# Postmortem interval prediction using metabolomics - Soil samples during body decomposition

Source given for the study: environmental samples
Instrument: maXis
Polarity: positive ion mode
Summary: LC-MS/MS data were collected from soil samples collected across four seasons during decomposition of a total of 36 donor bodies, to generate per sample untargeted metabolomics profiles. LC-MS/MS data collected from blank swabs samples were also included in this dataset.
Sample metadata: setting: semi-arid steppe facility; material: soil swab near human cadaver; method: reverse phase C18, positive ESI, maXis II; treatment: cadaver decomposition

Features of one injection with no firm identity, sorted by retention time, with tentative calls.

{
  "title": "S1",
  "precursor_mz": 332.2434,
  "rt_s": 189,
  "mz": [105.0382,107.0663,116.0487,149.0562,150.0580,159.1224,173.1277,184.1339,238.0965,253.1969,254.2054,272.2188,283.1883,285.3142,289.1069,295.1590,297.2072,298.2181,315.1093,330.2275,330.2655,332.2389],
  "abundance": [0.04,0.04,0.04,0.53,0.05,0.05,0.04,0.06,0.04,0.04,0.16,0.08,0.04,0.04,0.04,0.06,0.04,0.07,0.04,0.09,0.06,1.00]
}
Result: Ion formula probably C17H34NO5+. This scan alone may not settle the call.

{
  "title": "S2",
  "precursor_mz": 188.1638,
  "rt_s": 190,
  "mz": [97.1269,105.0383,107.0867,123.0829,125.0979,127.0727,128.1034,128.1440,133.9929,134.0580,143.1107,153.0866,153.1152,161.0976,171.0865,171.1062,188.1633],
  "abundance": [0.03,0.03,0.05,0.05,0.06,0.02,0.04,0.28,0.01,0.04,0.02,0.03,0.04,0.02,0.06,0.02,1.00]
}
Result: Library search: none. Ranked ion formulas (unconfirmed): C10H22NO2+ (35% of fragment height). Precursor loses C2H4O2 to 128.1440. Fragments with one fitting formula: 128.1440 C8H18N+.

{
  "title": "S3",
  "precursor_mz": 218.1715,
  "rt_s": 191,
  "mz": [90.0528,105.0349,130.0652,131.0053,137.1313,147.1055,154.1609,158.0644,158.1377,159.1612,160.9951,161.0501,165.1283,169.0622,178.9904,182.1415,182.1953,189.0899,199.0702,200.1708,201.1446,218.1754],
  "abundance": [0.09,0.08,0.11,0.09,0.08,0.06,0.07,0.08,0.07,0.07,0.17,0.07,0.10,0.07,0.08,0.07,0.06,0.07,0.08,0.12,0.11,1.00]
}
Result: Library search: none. Formula: undetermined. Precursor loses NH3 to 201.1446, HCl to 182.1953.

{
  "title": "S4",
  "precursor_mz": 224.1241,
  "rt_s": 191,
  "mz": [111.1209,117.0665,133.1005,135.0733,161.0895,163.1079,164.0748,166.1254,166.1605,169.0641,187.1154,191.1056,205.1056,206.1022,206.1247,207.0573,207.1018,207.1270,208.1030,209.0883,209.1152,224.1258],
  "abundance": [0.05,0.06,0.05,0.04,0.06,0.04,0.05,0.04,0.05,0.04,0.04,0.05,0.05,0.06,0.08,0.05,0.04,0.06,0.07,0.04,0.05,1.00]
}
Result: Ion formula probably C10H19NNaO3+. This ion alone may not settle the call.

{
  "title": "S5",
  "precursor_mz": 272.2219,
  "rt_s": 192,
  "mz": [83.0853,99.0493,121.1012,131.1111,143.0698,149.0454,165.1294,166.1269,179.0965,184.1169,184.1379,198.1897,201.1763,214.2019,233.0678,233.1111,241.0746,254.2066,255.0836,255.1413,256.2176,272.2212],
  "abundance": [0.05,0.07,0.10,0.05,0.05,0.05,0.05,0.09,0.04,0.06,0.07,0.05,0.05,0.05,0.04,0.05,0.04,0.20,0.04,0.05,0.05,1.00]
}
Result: Ion formula probably C15H30NO3+.

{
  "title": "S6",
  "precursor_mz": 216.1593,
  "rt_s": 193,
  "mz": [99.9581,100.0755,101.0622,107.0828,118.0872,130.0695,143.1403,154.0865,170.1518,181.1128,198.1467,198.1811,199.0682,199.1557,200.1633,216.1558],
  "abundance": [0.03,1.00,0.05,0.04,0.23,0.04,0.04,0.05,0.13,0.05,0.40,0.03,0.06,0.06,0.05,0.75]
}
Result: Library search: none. Ranked ion formulas (unconfirmed): C11H22NO3+ (53% of fragment height). The first would be C11H21NO3 as [M+H]+. Under C11H22NO3+: main product ions: 198.1467 C11H20NO2+, 154.0865 C8H12NO2+, 118.0872 C5H12NO2+, 100.0755 C5H10NO+.

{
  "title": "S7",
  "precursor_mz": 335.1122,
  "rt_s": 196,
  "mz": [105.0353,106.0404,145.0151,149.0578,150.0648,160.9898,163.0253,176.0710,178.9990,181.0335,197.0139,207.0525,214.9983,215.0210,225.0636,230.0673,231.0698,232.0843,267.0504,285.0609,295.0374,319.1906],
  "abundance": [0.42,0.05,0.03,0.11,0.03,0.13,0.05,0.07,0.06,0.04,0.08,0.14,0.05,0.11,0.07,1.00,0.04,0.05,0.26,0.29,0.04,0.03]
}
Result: Reads as metal adduct ion. (p = 0.66)

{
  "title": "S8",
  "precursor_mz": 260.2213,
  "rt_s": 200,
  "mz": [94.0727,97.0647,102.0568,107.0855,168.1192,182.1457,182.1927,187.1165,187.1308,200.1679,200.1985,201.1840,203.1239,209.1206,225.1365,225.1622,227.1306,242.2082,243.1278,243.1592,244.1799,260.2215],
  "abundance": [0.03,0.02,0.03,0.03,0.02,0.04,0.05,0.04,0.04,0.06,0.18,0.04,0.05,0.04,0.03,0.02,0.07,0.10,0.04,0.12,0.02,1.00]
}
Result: Ion formula probably C14H30NO3+.

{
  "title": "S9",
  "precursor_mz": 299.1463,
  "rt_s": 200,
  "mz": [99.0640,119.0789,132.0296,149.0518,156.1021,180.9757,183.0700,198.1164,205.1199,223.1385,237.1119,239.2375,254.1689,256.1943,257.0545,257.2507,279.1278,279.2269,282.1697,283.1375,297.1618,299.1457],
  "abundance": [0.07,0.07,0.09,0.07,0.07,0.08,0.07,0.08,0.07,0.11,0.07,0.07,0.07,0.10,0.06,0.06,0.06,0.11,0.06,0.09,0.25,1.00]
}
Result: Ion formula probably C15H23O6+. The call may need more than this one scan.

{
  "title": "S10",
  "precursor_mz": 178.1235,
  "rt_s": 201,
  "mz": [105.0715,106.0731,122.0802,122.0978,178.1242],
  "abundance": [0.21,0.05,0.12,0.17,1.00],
  "assignment": ["C8H9+ (*CCc1ccccc1)","","","C8H12N+ (*NCCc1ccccc1)","precursor"]
}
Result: Likely N-Phenethylpropionamide, CCC(=O)NCCc1ccccc1 (C11H15NO, [M+H]+). (p = 0.83).
Ranked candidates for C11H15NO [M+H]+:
N-Phenethylpropionamide, CCC(=O)NCCc1ccccc1, p=83%
not listed, p=17%

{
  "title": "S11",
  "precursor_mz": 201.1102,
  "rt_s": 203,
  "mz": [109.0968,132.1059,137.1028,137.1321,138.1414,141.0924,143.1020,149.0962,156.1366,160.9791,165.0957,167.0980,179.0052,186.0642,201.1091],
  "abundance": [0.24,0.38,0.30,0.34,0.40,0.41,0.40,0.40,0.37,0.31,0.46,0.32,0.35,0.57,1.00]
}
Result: Ion formula probably C10H17O4+. This scan alone may not settle the call.

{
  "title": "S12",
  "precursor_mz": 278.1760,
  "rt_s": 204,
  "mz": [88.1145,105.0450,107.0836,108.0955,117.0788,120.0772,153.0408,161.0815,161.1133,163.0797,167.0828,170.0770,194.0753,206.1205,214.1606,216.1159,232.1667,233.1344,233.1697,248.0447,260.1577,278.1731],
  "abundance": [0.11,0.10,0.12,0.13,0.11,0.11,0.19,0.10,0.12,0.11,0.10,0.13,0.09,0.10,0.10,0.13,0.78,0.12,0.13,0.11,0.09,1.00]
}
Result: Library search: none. Ranked ion formulas (unconfirmed): C16H24NO3+ (45% of fragment height). Precursor loses CH2O2 + H2O to 214.1606.

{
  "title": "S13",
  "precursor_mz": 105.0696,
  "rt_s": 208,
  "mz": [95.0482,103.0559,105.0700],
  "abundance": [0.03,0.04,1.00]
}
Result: Ion formula C8H9+; adduct and structure open. Possibly formed in the source.

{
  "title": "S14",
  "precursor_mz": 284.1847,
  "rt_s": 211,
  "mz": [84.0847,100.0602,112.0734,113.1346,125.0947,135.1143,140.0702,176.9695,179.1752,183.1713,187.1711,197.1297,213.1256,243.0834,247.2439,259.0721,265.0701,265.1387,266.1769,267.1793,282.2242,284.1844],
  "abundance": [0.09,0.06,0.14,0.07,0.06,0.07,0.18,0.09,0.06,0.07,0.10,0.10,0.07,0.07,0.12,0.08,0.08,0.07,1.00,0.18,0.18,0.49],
  "assignment": ["","","","","C8H13O+","","C7H10NO2+","","","","C11H23O2+ (C4H3NO2 lost)","","C15H17O+ (H9NO3 lost)","","","","","","C15H24NO3+ (H2O lost)","","","precursor"]
}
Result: Ion formula probably C15H26NO4+. (p = 0.84)

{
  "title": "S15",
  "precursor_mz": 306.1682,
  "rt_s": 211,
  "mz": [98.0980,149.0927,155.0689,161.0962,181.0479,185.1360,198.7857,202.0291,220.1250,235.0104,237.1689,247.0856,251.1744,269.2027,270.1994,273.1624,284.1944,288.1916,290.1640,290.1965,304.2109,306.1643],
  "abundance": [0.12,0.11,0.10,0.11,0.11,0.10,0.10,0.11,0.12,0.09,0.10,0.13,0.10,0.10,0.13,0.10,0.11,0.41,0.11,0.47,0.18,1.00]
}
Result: Ion formula probably C15H25NNaO4+. This ion alone may not settle the call.
